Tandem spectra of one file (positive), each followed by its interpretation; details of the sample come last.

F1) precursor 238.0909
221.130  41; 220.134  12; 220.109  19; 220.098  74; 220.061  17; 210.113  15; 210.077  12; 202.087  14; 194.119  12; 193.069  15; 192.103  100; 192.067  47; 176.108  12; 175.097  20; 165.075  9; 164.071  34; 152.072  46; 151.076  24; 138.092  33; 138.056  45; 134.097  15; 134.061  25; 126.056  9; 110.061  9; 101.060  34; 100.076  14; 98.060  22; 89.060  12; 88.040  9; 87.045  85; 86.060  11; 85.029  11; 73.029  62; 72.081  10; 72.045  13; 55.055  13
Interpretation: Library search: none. No confident formula. By mass alone: 152.072 C8H10NO2+, 138.092 C8H12NO+, 138.056 C7H8NO2+, 134.097 C9H12N+, 126.056 C6H8NO2+, 110.061 C6H8NO+, 101.060 C5H9O2+, 100.076 C5H10NO+, 98.060 C5H8NO+, 89.060 C4H9O2+, 88.040 C3H6NO2+, 87.045 C4H7O2+, 86.060 C4H8NO+, 85.029 C4H5O2+, 73.029 C3H5O2+, 72.081 C4H10N+, 72.045 C3H6NO+, 55.055 C4H7+. Collision energy 30.

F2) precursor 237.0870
237.086  100 "C11H13N2O4+ (precursor)"; 220.098  6; 219.114  24; 219.077  6; 213.924  24; 201.067  6 "C11H9N2O2+ loss of 2 H2O"; 193.098  12 "C10H13N2O2+ loss of CO2"; 192.103  10; 192.067  77 "C10H10NO3+ loss of CH3NO"; 191.119  21; 191.082  8 "C10H11N2O2+ loss of CH2O2"; 191.072  6; 177.008  12; 169.934  8; 164.072  53 "C9H10NO2+ loss of C2H3NO2"; 163.076  7 "C10H11O2+ loss of CH2N2O2"; 140.069  14; 140.032  8; 138.053  19; 137.071  6; 136.076  15 "C8H10NO+ loss of C3H3NO3"; 134.097  16 "C9H12N+ loss of C2HNO4"; 120.081  6 "C8H10N+ loss of C3H3NO4"; 119.069  9; 118.065  6 "C8H8N+ loss of C3H5NO4"; 112.076  12 "C6H10NO+ loss of C5H3NO3"; 111.045  8 "C6H7O2+ loss of C5H6N2O2"; 101.060  7 "C5H9O2+ loss of C6H4N2O2"; 95.086  7 "C7H11+ loss of C4H2N2O4"; 90.977  7; 88.076  11; 87.045  37 "C4H7O2+ loss of C7H6N2O2"; 84.081  7 "C5H10N+ loss of C6H3NO4"; 81.034  13 "C5H5O+ loss of C6H8N2O3"; 72.081  6; 70.066  18 "C4H8N+ loss of C7H5NO4"
Interpretation: Best ion formula, uncertain: C11H13N2O4+. A better scan would help confirm this. Collision energy 30.

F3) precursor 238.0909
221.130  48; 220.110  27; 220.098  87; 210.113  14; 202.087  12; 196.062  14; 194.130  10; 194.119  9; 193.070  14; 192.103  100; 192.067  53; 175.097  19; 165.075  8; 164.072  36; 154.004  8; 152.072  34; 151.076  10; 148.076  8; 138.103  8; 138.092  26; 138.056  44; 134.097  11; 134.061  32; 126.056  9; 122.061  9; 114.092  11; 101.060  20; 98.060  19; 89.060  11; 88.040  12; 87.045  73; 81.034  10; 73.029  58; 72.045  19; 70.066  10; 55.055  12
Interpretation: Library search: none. No confident formula. By mass alone: 152.072 C8H10NO2+, 148.076 C9H10NO+, 138.092 C8H12NO+, 138.056 C7H8NO2+, 134.097 C9H12N+, 126.056 C6H8NO2+, 122.061 C7H8NO+, 114.092 C6H12NO+, 101.060 C5H9O2+, 98.060 C5H8NO+, 89.060 C4H9O2+, 88.040 C3H6NO2+, 87.045 C4H7O2+, 81.034 C5H5O+, 73.029 C3H5O2+, 72.045 C3H6NO+, 70.066 C4H8N+, 55.055 C4H7+. Collision energy 30.

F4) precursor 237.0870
237.085  100; 220.133  6; 219.114  20; 219.086  11; 213.924  28; 195.913  6; 193.098  5 "C10H13N2O2+ loss of CO2"; 192.113  5; 192.103  16; 192.067  87 "C10H10NO3+ loss of CH3NO"; 191.119  21; 191.082  8 "C10H11N2O2+ loss of CH2O2"; 191.071  10; 177.008  7; 169.934  9; 164.072  35 "C9H10NO2+ loss of C2H3NO2"; 140.069  13; 140.032  11; 138.053  14; 137.071  6 "C7H9N2O+ loss of C4H4O3"; 136.076  15 "C8H10NO+ loss of C3H3NO3"; 134.097  12 "C9H12N+ loss of C2HNO4"; 126.092  8; 120.081  6 "C8H10N+ loss of C3H3NO4"; 112.076  6 "C6H10NO+ loss of C5H3NO3"; 111.045  6 "C6H7O2+ loss of C5H6N2O2"; 109.076  7 "C6H9N2+ loss of C5H4O4"; 102.055  10 "C4H8NO2+ loss of C7H5NO2"; 101.060  9 "C5H9O2+ loss of C6H4N2O2"; 90.977  6; 88.076  7; 87.045  36 "C4H7O2+ loss of C7H6N2O2"; 84.081  6 "C5H10N+ loss of C6H3NO4"; 81.034  19 "C5H5O+ loss of C6H8N2O3"; 73.029  5 "C3H5O2+ loss of C8H8N2O2"; 70.066  22 "C4H8N+ loss of C7H5NO4"
Interpretation: Best ion formula, uncertain: C11H13N2O4+. A better scan would help confirm this. Collision energy 30.

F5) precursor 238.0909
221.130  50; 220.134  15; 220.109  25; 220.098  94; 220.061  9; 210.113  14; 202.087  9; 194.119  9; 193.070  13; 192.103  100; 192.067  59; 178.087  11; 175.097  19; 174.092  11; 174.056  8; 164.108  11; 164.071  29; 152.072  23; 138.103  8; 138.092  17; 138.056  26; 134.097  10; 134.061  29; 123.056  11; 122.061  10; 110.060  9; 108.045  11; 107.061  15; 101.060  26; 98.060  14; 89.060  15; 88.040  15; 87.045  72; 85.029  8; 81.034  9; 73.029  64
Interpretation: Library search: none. No confident formula. By mass alone: 164.108 C10H14NO+, 152.072 C8H10NO2+, 138.092 C8H12NO+, 138.056 C7H8NO2+, 134.097 C9H12N+, 122.061 C7H8NO+, 110.060 C6H8NO+, 108.045 C6H6NO+, 101.060 C5H9O2+, 98.060 C5H8NO+, 89.060 C4H9O2+, 88.040 C3H6NO2+, 87.045 C4H7O2+, 85.029 C4H5O2+, 81.034 C5H5O+, 73.029 C3H5O2+. Collision energy 30.

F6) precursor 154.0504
154.051  100 "C7H8NO3+ (precursor)"; 137.072  1; 136.077  16; 136.040  24 "C7H6NO2+ loss of H2O"; 126.092  12; 126.056  47 "C6H8NO2+ loss of CO"; 124.077  1; 122.072  1; 122.061  3; 112.088  2; 112.076  9; 112.040  1; 111.032  6 "C5H5NO2+•"; 110.061  4 "C6H8NO+ loss of CO2"; 109.066  2; 108.081  11; 108.045  6 "C6H6NO+ loss of CH2O2"; 98.061  2 "C5H8NO+ loss of C2O2"; 95.061  5; 95.050  1; 94.066  4; 86.061  7; 84.081  3; 84.045  2 "C4H6NO+ loss of C3H2O2"; 83.050  1; 82.066  2; 81.070  2; 81.045  2; 80.050  3 "C5H6N+ loss of C2H2O3"; 70.066  2 "C4H8N+ loss of C3O3"; 69.034  3 "C4H5O+ loss of C3H3NO2"; 67.055  2; 57.034  1; 55.055  1; 44.050  1; 43.018  1
Interpretation: C7H8NO3+; most likely C7H7NO3 as [M+H]+. No structure assigned. Collision energy 40.
Chance of each structure for C7H7NO3 [M+H]+: 5-Aminosalicylic acid, Nc1ccc(O)c(C(=O)O)c1, p=0.10; something else, p=0.90

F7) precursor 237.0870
237.084  100; 219.114  23; 219.086  21; 219.075  7; 213.924  17; 209.141  8; 209.093  8 "C10H13N2O3+ loss of CO"; 193.098  8 "C10H13N2O2+ loss of CO2"; 192.103  7; 192.067  71 "C10H10NO3+ loss of CH3NO"; 191.119  22; 191.082  9 "C10H11N2O2+ loss of CH2O2"; 191.071  9; 177.055  6 "C10H9O3+ loss of CH4N2O"; 177.008  11; 169.934  8; 164.072  20 "C9H10NO2+ loss of C2H3NO2"; 147.023  5; 140.069  12; 140.032  12; 138.053  13; 137.070  8; 137.060  5 "C8H9O2+ loss of C3H4N2O2"; 136.076  13 "C8H10NO+ loss of C3H3NO3"; 134.097  7 "C9H12N+ loss of C2HNO4"; 112.076  8 "C6H10NO+ loss of C5H3NO3"; 102.055  7 "C4H8NO2+ loss of C7H5NO2"; 95.086  6 "C7H11+ loss of C4H2N2O4"; 90.977  7; 88.076  5; 87.045  32 "C4H7O2+ loss of C7H6N2O2"; 86.097  7; 84.081  6 "C5H10N+ loss of C6H3NO4"; 81.034  22 "C5H5O+ loss of C6H8N2O3"; 72.081  7; 70.066  17 "C4H8N+ loss of C7H5NO4"
Interpretation: Best ion formula, uncertain: C11H13N2O4+. A better scan would help confirm this. Collision energy 30.

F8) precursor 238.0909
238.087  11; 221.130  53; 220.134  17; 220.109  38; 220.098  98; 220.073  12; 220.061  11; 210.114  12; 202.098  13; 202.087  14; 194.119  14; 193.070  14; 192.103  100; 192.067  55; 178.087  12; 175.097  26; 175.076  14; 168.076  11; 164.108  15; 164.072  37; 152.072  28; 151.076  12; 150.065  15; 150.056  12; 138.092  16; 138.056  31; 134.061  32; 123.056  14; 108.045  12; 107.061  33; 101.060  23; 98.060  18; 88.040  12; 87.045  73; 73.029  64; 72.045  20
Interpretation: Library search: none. No confident formula. By mass alone: 164.108 C10H14NO+, 152.072 C8H10NO2+, 138.092 C8H12NO+, 138.056 C7H8NO2+, 108.045 C6H6NO+, 101.060 C5H9O2+, 98.060 C5H8NO+, 88.040 C3H6NO2+, 87.045 C4H7O2+, 73.029 C3H5O2+, 72.045 C3H6NO+. Collision energy 30.

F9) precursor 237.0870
237.087  100 "C11H13N2O4+ (precursor)"; 219.138  6; 219.114  24; 219.087  31; 219.066  6; 213.924  26; 209.141  7; 209.093  11 "C10H13N2O3+ loss of CO"; 192.067  84 "C10H10NO3+ loss of CH3NO"; 191.119  27; 191.082  13 "C10H11N2O2+ loss of CH2O2"; 191.072  8; 191.035  8 "C10H7O4+ loss of CH6N2"; 177.008  10; 169.934  15; 164.072  15 "C9H10NO2+ loss of C2H3NO2"; 163.076  8 "C10H11O2+ loss of CH2N2O2"; 140.069  16; 140.032  14; 138.053  19; 137.070  9; 136.076  17 "C8H10NO+ loss of C3H3NO3"; 134.097  12 "C9H12N+ loss of C2HNO4"; 120.081  7 "C8H10N+ loss of C3H3NO4"; 112.076  11 "C6H10NO+ loss of C5H3NO3"; 111.045  7 "C6H7O2+ loss of C5H6N2O2"; 102.055  9 "C4H8NO2+ loss of C7H5NO2"; 89.060  6 "C4H9O2+ loss of C7H4N2O2"; 88.076  8; 87.045  36 "C4H7O2+ loss of C7H6N2O2"; 84.081  9 "C5H10N+ loss of C6H3NO4"; 81.034  23 "C5H5O+ loss of C6H8N2O3"; 72.045  9 "C3H6NO+ loss of C8H7NO3"; 70.066  10 "C4H8N+ loss of C7H5NO4"; 69.034  8 "C4H5O+ loss of C7H8N2O3"; 57.070  7 "C4H9+ loss of C7H4N2O4"
Interpretation: Best ion formula, uncertain: C11H13N2O4+. A better scan would help confirm this. Collision energy 30.

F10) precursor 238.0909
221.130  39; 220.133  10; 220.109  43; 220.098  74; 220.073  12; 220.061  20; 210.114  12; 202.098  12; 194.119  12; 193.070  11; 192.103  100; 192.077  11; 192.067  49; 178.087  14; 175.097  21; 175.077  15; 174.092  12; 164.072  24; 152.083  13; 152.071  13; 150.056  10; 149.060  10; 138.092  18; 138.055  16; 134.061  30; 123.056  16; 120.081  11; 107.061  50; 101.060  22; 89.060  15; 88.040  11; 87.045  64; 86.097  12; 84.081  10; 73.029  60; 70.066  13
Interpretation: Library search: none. No confident formula. By mass alone: 174.092 C11H12NO+, 152.071 C8H10NO2+, 150.056 C8H8NO2+, 138.092 C8H12NO+, 138.055 C7H8NO2+, 120.081 C8H10N+, 101.060 C5H9O2+, 89.060 C4H9O2+, 88.040 C3H6NO2+, 87.045 C4H7O2+, 86.097 C5H12N+, 84.081 C5H10N+, 73.029 C3H5O2+, 70.066 C4H8N+. Collision energy 30.

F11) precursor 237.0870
237.086  96 "C11H13N2O4+ (precursor)"; 220.062  11 "C11H10NO4+ loss of NH3"; 219.114  37; 219.086  38; 213.925  45; 209.093  13 "C10H13N2O3+ loss of CO"; 193.098  13 "C10H13N2O2+ loss of CO2"; 192.103  16; 192.067  100 "C10H10NO3+ loss of CH3NO"; 191.119  38; 191.082  29 "C10H11N2O2+ loss of CH2O2"; 178.087  12 "C10H12NO2+ loss of CHNO2"; 177.008  21; 169.934  10; 164.071  27 "C9H10NO2+ loss of C2H3NO2"; 140.069  19; 140.032  24; 138.053  24; 137.070  18; 136.076  13 "C8H10NO+ loss of C3H3NO3"; 134.097  13 "C9H12N+ loss of C2HNO4"; 131.002  12; 127.087  10; 126.092  11; 112.076  11 "C6H10NO+ loss of C5H3NO3"; 102.056  11 "C4H8NO2+ loss of C7H5NO2"; 95.086  10 "C7H11+ loss of C4H2N2O4"; 90.977  14; 88.076  13; 87.045  53 "C4H7O2+ loss of C7H6N2O2"; 86.097  11; 84.081  12 "C5H10N+ loss of C6H3NO4"; 84.045  10 "C4H6NO+ loss of C7H7NO3"; 81.034  27 "C5H5O+ loss of C6H8N2O3"; 72.045  12 "C3H6NO+ loss of C8H7NO3"; 70.066  20 "C4H8N+ loss of C7H5NO4"
Interpretation: Best ion formula, uncertain: C11H13N2O4+. A better scan would help confirm this. Collision energy 30.

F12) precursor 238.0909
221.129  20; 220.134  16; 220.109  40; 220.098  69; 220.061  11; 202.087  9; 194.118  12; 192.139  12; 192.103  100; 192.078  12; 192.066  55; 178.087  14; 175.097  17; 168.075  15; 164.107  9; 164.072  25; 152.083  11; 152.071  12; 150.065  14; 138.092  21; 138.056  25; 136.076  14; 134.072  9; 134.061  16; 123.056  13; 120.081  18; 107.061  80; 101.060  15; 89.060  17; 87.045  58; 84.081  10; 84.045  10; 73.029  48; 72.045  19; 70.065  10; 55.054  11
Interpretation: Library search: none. No confident formula. By mass alone: 152.071 C8H10NO2+, 138.092 C8H12NO+, 138.056 C7H8NO2+, 136.076 C8H10NO+, 134.061 C8H8NO+, 120.081 C8H10N+, 101.060 C5H9O2+, 89.060 C4H9O2+, 87.045 C4H7O2+, 84.081 C5H10N+, 84.045 C4H6NO+, 73.029 C3H5O2+, 72.045 C3H6NO+, 70.065 C4H8N+, 55.054 C4H7+. Collision energy 30.

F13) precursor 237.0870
237.085  100; 220.061  12 "C11H10NO4+ loss of NH3"; 219.115  29; 219.088  17; 219.067  7; 213.924  23; 209.142  5; 192.103  14; 192.067  53 "C10H10NO3+ loss of CH3NO"; 191.119  25; 191.082  29 "C10H11N2O2+ loss of CH2O2"; 191.071  10; 177.008  9; 169.934  6; 163.124  6; 146.097  8 "C10H12N+ loss of CHNO4"; 140.069  12; 140.032  12; 138.053  15; 137.071  6 "C7H9N2O+ loss of C4H4O3"; 136.076  7 "C8H10NO+ loss of C3H3NO3"; 134.097  7 "C9H12N+ loss of C2HNO4"; 126.092  7; 120.082  7 "C8H10N+ loss of C3H3NO4"; 112.076  8 "C6H10NO+ loss of C5H3NO3"; 111.045  8 "C6H7O2+ loss of C5H6N2O2"; 107.050  6 "C7H7O+ loss of C4H6N2O3"; 101.060  6 "C5H9O2+ loss of C6H4N2O2"; 90.977  7; 87.045  33 "C4H7O2+ loss of C7H6N2O2"; 86.097  8; 84.081  8 "C5H10N+ loss of C6H3NO4"; 81.034  13 "C5H5O+ loss of C6H8N2O3"; 72.081  8; 72.045  6 "C3H6NO+ loss of C8H7NO3"; 70.066  9 "C4H8N+ loss of C7H5NO4"
Interpretation: Best ion formula, uncertain: C11H13N2O4+. A better scan would help confirm this. Collision energy 30.

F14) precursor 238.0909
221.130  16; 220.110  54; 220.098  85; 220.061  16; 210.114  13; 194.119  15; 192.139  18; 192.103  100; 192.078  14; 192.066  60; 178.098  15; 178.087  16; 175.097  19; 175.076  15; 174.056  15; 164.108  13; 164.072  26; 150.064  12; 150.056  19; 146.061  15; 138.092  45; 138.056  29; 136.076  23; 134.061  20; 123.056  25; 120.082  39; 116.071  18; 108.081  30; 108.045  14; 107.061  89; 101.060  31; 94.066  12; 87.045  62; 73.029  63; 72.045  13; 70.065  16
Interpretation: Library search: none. No confident formula. By mass alone: 164.108 C10H14NO+, 138.092 C8H12NO+, 138.056 C7H8NO2+, 136.076 C8H10NO+, 120.082 C8H10N+, 108.081 C7H10N+, 108.045 C6H6NO+, 101.060 C5H9O2+, 94.066 C6H8N+, 87.045 C4H7O2+, 73.029 C3H5O2+, 72.045 C3H6NO+, 70.065 C4H8N+. Collision energy 30.

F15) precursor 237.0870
237.085  100; 220.062  19 "C11H10NO4+ loss of NH3"; 219.114  22; 219.087  6; 219.077  8 "C11H11N2O3+ loss of H2O"; 219.066  7; 213.924  20; 192.103  17; 192.067  43 "C10H10NO3+ loss of CH3NO"; 191.119  20; 191.082  44 "C10H11N2O2+ loss of CH2O2"; 191.072  8; 177.008  6; 169.934  7; 164.071  12 "C9H10NO2+ loss of C2H3NO2"; 148.040  7 "C8H6NO2+ loss of C3H7NO2"; 146.097  7 "C10H12N+ loss of CHNO4"; 140.069  14; 140.033  15; 138.053  15; 137.071  20 "C7H9N2O+ loss of C4H4O3"; 136.077  8 "C8H10NO+ loss of C3H3NO3"; 126.092  6; 112.076  9 "C6H10NO+ loss of C5H3NO3"; 111.045  8 "C6H7O2+ loss of C5H6N2O2"; 109.076  5 "C6H9N2+ loss of C5H4O4"; 105.045  9 "C6H5N2+ loss of C5H8O4"; 101.060  9 "C5H9O2+ loss of C6H4N2O2"; 90.977  8; 87.045  29 "C4H7O2+ loss of C7H6N2O2"; 84.081  9 "C5H10N+ loss of C6H3NO4"; 81.034  18 "C5H5O+ loss of C6H8N2O3"; 70.065  7 "C4H8N+ loss of C7H5NO4"
Interpretation: Best ion formula, uncertain: C11H13N2O4+. A better scan would help confirm this. Collision energy 30.

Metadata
Mass spectrometer: Thermo Orbitrap Exploris 480
Extract: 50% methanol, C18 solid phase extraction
Clinical group: ME/CFS patient
Material: feces
Sample: condition: MECFS; chromatography: Reversed phase; CORTECS UPLC T3 (50 x 2.1mm, 1.6um); sample source: Fecal sample
Study: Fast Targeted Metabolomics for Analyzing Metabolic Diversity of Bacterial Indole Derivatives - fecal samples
